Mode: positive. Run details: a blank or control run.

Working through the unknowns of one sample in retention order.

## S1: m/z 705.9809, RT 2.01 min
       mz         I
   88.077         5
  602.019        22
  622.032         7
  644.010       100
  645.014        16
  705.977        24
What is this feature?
Formula: undetermined. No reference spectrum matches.

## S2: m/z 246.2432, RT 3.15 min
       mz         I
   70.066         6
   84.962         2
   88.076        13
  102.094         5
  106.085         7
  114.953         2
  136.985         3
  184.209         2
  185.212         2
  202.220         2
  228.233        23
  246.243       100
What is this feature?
Ion formula C14H32NO2+; adduct and structure open. A better scan would help confirm this. Estimated probability 0.98.
Structure candidates, most likely first: 2-[decyl(2-hydroxyethyl)amino]ethanol, CCCCCCCCCCN(CCO)CCO as [M+H]+ (9%) | Myristic acid, CCCCCCCCCCCCCC(=O)O as [M+NH4]+ (6%) | none of these (85%)
Fragment ions: 246.243 C14H32NO2+ precursor | 228.233 C14H30NO+ loss of H2O | 88.076 C4H10NO+ loss of C10H22O | 70.066 C4H8N+ loss of C10H24O2

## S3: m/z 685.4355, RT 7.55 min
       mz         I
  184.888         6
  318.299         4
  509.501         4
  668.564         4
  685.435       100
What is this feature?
Ion formula probably C42H63NaO4P+. This ion alone may not settle the call.

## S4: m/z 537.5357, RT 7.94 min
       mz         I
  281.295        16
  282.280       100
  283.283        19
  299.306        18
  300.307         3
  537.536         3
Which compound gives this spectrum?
[M+H]+ of C34H68N2O2; a weak lead is N-[2-(hexadecanoylamino)ethyl]hexadecanamide, CCCCCCCCCCCCCCCC(=O)NCCNC(=O)CCCCCCCCCCCCCCC or something close to it. Likely class: Fatty Acyls. Estimated probability 0.68.
Structure candidates for C34H68N2O2 [M+H]+, most likely first: N-[2-(hexadecanoylamino)ethyl]hexadecanamide, CCCCCCCCCCCCCCCC(=O)NCCNC(=O)CCCCCCCCCCCCCCC (68%) | none of these (32%)
Fragment ions: 537.536 C34H69N2O2+ precursor | 299.306 C18H39N2O+ | 282.280 C18H36NO+ | 281.295 C18H37N2+

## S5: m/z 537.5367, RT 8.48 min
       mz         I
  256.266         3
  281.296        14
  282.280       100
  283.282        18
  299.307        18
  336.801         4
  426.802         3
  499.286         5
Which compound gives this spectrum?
[M+H]+ of C34H68N2O2; a weak lead is N-[2-(hexadecanoylamino)ethyl]hexadecanamide, CCCCCCCCCCCCCCCC(=O)NCCNC(=O)CCCCCCCCCCCCCCC or something close to it. Likely class: Fatty Acyls. A better scan would help confirm this. Estimated probability 0.67.
Structure candidates for C34H68N2O2 [M+H]+, most likely first: N-[2-(hexadecanoylamino)ethyl]hexadecanamide, CCCCCCCCCCCCCCCC(=O)NCCNC(=O)CCCCCCCCCCCCCCC (67%) | none of these (33%)
Fragment ions: 299.307 C18H39N2O+ | 282.280 C18H36NO+ | 281.296 C18H37N2+

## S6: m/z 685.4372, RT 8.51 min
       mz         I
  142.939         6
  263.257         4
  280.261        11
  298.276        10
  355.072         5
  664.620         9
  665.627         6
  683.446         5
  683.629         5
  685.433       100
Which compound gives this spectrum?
Ion formula C42H63NaO4P+; adduct and structure open. This ion alone may not settle the call.

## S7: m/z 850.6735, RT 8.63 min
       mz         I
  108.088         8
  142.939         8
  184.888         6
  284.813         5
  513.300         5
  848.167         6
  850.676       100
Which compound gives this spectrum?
Ion formula C48H93NNaO9+; adduct and structure open. This ion alone may not settle the call.

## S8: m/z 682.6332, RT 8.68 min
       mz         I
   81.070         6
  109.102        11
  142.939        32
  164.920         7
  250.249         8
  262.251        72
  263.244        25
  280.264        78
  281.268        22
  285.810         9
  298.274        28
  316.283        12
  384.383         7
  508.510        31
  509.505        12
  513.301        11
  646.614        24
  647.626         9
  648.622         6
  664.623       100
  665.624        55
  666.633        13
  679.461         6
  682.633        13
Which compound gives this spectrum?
Ion C42H84NO5+, likely [M+H]+ of C42H83NO5; structure open. A better scan would help confirm this. Estimated probability 0.85.
Fragment ions: 682.633 C42H84NO5+ precursor | 664.623 C42H82NO4+ loss of H2O | 646.614 C42H80NO3+ loss of 2 H2O | 508.510 C33H66NO2+ loss of C9H18O3 | 384.383 C24H50NO2+ | 298.274 C18H36NO2+ | 280.264 C18H34NO+ | 109.102 C8H13+ | 81.070 C6H9+

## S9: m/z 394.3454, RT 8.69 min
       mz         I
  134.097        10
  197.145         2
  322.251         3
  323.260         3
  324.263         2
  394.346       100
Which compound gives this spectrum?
[M+H]+ of C28H43N; best candidate, uncertain: DODPA, CC(C)(C)CC(C)(C)c1ccc(Nc2ccc(C(C)(C)CC(C)(C)C)cc2)cc1. Likely class: Benzene and substituted derivatives. Estimated probability 0.70.
Structure candidates for C28H43N [M+H]+, most likely first: DODPA, CC(C)(C)CC(C)(C)c1ccc(Nc2ccc(C(C)(C)CC(C)(C)C)cc2)cc1 (70%) | CCCCCC(C)(C)c1ccc(Nc2ccc(C(C)(C)CCCCC)cc2)cc1 (12%) | CCC(C)(C)C(C)(C)c1ccc(Nc2ccc(C(C)(C)C(C)(C)CC)cc2)cc1 (4%) | none of these (14%)
Fragment ions: 394.346 C28H44N+ precursor | 134.097 C9H12N+

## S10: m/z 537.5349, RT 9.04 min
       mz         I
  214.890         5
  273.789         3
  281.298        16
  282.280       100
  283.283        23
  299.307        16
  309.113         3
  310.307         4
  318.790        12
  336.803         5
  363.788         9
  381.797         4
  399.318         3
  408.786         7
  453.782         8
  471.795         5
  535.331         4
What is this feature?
[M+H]+ of C34H68N2O2; a weak lead is N-[2-(hexadecanoylamino)ethyl]hexadecanamide, CCCCCCCCCCCCCCCC(=O)NCCNC(=O)CCCCCCCCCCCCCCC or something close to it. Likely class: Fatty Acyls. Estimated probability 0.64.
Structure candidates for C34H68N2O2 [M+H]+, most likely first: N-[2-(hexadecanoylamino)ethyl]hexadecanamide, CCCCCCCCCCCCCCCC(=O)NCCNC(=O)CCCCCCCCCCCCCCC (64%) | none of these (36%)
Fragment ions: 299.307 C18H39N2O+ | 282.280 C18H36NO+

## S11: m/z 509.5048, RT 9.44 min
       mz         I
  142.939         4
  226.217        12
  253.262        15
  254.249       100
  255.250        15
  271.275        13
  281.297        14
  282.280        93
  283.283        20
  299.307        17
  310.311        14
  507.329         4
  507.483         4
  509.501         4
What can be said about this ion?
[M+H]+ of C32H64N2O2; a weak lead is N-[2-(tetradecanoylamino)ethyl]hexadecanamide, CCCCCCCCCCCCCCCC(=O)NCCNC(=O)CCCCCCCCCCCCC or something close to it. Estimated probability 0.50.
Structure candidates for C32H64N2O2 [M+H]+, most likely first: N-[2-(tetradecanoylamino)ethyl]hexadecanamide, CCCCCCCCCCCCCCCC(=O)NCCNC(=O)CCCCCCCCCCCCC (50%) | none of these (50%)
Fragment ions: 509.501 C32H65N2O2+ precursor | 310.311 C20H40NO+ loss of C12H25NO | 299.307 C18H39N2O+ | 282.280 C18H36NO+ | 271.275 C16H35N2O+ | 254.249 C16H32NO+ | 226.217 C14H28NO+

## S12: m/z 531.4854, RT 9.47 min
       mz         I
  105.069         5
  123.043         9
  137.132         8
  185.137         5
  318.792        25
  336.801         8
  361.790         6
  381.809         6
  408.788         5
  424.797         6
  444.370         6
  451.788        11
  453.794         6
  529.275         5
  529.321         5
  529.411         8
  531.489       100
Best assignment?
Ion formula C32H64N2NaO2+; adduct and structure open. This ion alone may not settle the call.

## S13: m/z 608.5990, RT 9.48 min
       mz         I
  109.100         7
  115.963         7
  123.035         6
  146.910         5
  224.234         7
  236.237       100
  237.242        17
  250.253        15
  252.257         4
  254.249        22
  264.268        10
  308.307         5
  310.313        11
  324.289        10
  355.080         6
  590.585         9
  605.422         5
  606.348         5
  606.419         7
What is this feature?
Formula candidates: C39H78NO3+, score 0.93. If right, neutral C39H77NO3, [M+H]+. Under C39H78NO3+: fragment formulas: 324.289 C20H38NO2+, 264.268 C18H34N+, 254.249 C16H32NO+, 250.253 C17H32N+, 236.237 C16H30N+. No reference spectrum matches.

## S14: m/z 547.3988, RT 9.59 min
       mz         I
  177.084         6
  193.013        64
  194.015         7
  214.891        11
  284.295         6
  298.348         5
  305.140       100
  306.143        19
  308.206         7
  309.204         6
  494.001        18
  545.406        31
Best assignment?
Ion C33H55O6+, likely [M+H]+ of C33H54O6; structure open. A better scan would help confirm this. Estimated probability 0.88.
Structure candidates for C33H54O6 [M+H]+, most likely first: Tris(2-ethylhexyl)trimellitate, CCCCC(CC)COC(=O)c1ccc(C(=O)OCC(CC)CCCC)c(C(=O)OCC(CC)CCCC)c1 (30%) | trioctyl benzene-1,2,4-tricarboxylate, CCCCCCCCOC(=O)c1ccc(C(=O)OCCCCCCCC)c(C(=O)OCCCCCCCC)c1 (25%) | CCCCCC(C)COC(=O)c1ccc(C(=O)OCCC(C)CCCC)c(C(=O)OCCCCC(C)CC)c1 (3%) | trioctan-2-yl benzene-1,2,4-tricarboxylate, CCCCCCC(C)OC(=O)c1ccc(C(=O)OC(C)CCCCCC)c(C(=O)OC(C)CCCCCC)c1 (3%) | none of these (39%)
Fragment ions: 305.140 C17H21O5+ | 193.013 C9H5O5+

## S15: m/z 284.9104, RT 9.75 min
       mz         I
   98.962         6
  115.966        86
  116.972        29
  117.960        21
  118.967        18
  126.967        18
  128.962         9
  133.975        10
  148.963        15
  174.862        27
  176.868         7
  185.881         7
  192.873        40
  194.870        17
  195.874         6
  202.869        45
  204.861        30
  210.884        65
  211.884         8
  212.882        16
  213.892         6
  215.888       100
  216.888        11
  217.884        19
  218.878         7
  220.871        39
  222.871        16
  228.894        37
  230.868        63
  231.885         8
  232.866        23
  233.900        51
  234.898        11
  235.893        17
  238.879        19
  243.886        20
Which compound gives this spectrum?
Reads as inorganic or metal-containing ion. Estimated probability 0.80.

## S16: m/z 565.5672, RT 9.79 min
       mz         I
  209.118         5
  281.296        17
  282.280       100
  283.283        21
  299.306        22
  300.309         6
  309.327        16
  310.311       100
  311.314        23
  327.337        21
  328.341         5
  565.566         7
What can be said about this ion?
Likely N-[2-(hexadecanoylamino)ethyl]octadecanamide, CCCCCCCCCCCCCCCCCC(=O)NCCNC(=O)CCCCCCCCCCCCCCC or a close isomer (C36H72N2O2, [M+H]+). Estimated probability 0.73.
Structure candidates for C36H72N2O2 [M+H]+, most likely first: N-[2-(hexadecanoylamino)ethyl]octadecanamide, CCCCCCCCCCCCCCCCCC(=O)NCCNC(=O)CCCCCCCCCCCCCCC (73%) | none of these (27%)
Fragment ions: 565.566 C36H73N2O2+ precursor | 327.337 C20H43N2O+ | 310.311 C20H40NO+ | 309.327 C20H41N2+ | 299.306 C18H39N2O+ | 282.280 C18H36NO+ | 281.296 C18H37N2+

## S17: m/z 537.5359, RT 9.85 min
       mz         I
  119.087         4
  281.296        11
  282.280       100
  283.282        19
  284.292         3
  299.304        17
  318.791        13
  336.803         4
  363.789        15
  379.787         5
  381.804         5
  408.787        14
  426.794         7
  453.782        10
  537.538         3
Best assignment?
[M+H]+ of C34H68N2O2; a weak lead is N-[2-(hexadecanoylamino)ethyl]hexadecanamide, CCCCCCCCCCCCCCCC(=O)NCCNC(=O)CCCCCCCCCCCCCCC or something close to it. Estimated probability 0.65.
Structure candidates for C34H68N2O2 [M+H]+, most likely first: N-[2-(hexadecanoylamino)ethyl]hexadecanamide, CCCCCCCCCCCCCCCC(=O)NCCNC(=O)CCCCCCCCCCCCCCC (65%) | none of these (35%)
Fragment ions: 537.538 C34H69N2O2+ precursor | 282.280 C18H36NO+ | 281.296 C18H37N2+
